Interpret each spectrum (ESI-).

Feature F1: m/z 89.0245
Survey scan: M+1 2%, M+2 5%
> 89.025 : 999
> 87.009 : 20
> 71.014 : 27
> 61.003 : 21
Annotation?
Tentative composition C3H5O3-. RT 239 s. Energy setting: 57.

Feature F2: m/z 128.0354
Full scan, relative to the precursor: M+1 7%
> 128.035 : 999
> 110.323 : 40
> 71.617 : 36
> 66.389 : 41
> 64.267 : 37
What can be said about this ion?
Tentative composition C5H6NO3-. A better scan would help confirm this. RT 239 s. Energy setting: 57.

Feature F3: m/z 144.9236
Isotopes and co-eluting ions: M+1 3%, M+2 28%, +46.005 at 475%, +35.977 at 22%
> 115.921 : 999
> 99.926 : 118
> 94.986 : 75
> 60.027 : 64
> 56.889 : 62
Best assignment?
Reads as inorganic or metal-containing ion. A better scan would help confirm this. RT 243 s. Energy setting: 57.

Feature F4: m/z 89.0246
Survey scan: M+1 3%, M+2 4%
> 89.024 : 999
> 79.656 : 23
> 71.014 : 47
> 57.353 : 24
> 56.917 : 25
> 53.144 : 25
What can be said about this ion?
C3H5O3-; most likely C3H6O3 as [M-H]-. No structure assigned. RT 244 s. Energy setting: 57.

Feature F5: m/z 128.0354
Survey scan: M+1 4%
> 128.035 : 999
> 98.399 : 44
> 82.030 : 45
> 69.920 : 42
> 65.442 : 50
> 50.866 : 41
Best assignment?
The ion is C5H6NO3-. A better scan would help confirm this. RT 244 s. Energy setting: 57.

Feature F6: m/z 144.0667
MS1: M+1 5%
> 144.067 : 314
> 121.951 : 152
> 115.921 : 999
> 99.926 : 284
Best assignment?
The ion is C6H10NO3-. A better scan would help confirm this. Some main peaks are unassigned, so the spectrum may be mixed. RT 244 s. Energy setting: 57.

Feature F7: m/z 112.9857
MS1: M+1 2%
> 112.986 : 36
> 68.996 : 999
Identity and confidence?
[M-H]- of C2HF3O2; best candidate, uncertain: Trifluoroacetic acid, O=C(O)C(F)(F)F. Class: Carboxylic acids and derivatives. A better scan would help confirm this. RT 246 s. Energy setting: 57.
Peaks:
- 68.996: CF3- (CO2 lost)
- 112.986: C2F3O2- precursor
Ranked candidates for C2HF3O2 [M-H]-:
- Trifluoroacetic acid, O=C(O)C(F)(F)F, p=64%
- 2,2-difluoro-2-hydroxyacetyl fluoride, O=C(F)C(O)(F)F, p=3%
- none of these, p=33%

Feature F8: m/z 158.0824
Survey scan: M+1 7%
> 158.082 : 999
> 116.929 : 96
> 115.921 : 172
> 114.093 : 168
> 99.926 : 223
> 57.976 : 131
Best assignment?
Reads as inorganic or metal-containing ion. RT 246 s. Energy setting: 57.

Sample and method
Study organism: Eggerthella lenta
Instrument: Thermo Q Exactive HF hybrid Orbitrap
Run details: time point: TP4; strain: 2243; sample: R_2243_TP4i_2
Dataset: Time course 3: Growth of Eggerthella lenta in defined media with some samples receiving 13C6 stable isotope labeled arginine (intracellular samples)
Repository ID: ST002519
